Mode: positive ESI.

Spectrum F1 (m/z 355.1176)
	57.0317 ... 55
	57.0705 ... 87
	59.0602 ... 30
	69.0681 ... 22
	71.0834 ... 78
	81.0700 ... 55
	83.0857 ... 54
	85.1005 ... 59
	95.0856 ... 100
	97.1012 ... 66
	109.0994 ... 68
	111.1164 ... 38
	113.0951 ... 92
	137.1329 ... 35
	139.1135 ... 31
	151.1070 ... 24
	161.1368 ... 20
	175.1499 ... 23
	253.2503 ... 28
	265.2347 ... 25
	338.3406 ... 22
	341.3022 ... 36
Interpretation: Best ion formula, uncertain: C20H19O6+. Some main peaks are unassigned, so the spectrum may be mixed. Retention time: 23.8 min.

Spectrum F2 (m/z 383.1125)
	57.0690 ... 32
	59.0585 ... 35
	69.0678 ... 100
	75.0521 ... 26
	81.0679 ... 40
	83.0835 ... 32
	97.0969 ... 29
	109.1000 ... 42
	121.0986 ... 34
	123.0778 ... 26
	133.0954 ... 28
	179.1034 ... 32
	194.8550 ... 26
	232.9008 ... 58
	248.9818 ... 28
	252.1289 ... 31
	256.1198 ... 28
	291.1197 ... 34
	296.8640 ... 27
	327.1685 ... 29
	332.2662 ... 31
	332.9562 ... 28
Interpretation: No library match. No confident formula. Fragments with one fitting formula: 109.1000 C8H13+, 57.0690 C4H9+. Retention time: 23.8 min.

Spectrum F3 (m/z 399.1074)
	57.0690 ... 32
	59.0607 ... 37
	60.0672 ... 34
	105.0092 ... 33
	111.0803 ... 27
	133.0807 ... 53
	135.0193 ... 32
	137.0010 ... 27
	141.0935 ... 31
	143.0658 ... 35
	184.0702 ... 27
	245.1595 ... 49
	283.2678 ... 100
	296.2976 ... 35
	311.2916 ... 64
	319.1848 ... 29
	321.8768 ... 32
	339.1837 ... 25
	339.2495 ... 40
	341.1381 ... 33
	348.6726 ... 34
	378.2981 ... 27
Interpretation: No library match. No confident formula. Fragments with one fitting formula: 59.0607 C2H7N2+, 57.0690 C4H9+. Retention time: 23.8 min.

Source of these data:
Sample origin: Homo sapiens
Mass spectrometer: 6520 Quadrupole Time-of-Flight LC/MS
Study design: In vitro metabolism of curcumin by human liver microsomes, analysed by LC-MS to detect curcumin metabolites.
Preparation in this study: Curcumin incubated with human liver microsomes in vitro; analysed by LC-QTOF MS on an Agilent 6520.
Setting: in vitro incubation
Treatment: curcumin
Material: human liver microsomes
Study: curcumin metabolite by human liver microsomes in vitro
